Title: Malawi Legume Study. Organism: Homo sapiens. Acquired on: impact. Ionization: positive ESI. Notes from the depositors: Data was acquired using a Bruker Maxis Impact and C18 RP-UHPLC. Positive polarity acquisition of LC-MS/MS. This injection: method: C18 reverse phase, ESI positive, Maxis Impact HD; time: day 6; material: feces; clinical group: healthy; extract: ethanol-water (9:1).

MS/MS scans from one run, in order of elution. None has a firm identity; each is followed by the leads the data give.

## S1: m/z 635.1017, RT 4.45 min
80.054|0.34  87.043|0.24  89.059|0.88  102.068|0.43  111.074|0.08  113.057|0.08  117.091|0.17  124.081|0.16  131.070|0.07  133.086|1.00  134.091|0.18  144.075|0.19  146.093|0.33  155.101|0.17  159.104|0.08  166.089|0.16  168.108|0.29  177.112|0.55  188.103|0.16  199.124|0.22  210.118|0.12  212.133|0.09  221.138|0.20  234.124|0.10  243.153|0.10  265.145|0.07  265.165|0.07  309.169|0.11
By mass alone: 133.086 C6H13O3+, 131.070 C6H11O3+, 117.091 C6H13O2+, 89.059 C4H9O2+, 87.043 C4H7O2+.

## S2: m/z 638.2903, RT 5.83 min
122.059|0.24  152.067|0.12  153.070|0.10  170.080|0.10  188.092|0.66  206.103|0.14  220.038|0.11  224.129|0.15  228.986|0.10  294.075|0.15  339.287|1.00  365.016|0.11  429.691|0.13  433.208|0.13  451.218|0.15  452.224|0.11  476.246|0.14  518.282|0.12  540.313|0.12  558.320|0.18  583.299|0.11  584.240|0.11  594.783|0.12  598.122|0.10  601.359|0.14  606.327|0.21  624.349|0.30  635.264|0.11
Losses from the precursor: HPO3 to 558.320, H3PO4 to 540.313.

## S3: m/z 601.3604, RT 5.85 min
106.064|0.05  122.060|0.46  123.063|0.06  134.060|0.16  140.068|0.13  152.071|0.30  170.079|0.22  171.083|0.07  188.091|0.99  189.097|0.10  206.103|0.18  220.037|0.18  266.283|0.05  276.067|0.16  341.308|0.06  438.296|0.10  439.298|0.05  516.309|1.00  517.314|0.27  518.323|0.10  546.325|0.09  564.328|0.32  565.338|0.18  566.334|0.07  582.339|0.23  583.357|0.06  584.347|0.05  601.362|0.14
Losses from the precursor: 2 H2O to 565.338. By mass alone: 152.071 C8H10NO2+, 122.060 C7H8NO+.

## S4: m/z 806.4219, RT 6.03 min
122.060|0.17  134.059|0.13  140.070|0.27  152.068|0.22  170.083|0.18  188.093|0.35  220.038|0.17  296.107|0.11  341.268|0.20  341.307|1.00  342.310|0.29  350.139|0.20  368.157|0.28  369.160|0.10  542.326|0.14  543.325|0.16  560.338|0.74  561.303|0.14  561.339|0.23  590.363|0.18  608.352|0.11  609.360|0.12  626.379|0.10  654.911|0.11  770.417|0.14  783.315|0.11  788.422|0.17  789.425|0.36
By mass alone: 122.060 C7H8NO+.

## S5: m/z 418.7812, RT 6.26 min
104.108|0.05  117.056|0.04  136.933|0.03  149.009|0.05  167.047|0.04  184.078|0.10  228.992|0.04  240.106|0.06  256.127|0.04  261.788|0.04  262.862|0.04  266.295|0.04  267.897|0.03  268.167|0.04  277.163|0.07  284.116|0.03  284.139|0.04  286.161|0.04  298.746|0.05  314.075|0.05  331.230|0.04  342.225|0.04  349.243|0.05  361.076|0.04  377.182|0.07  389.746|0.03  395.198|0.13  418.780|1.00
By mass alone: 104.108 C5H14NO+.
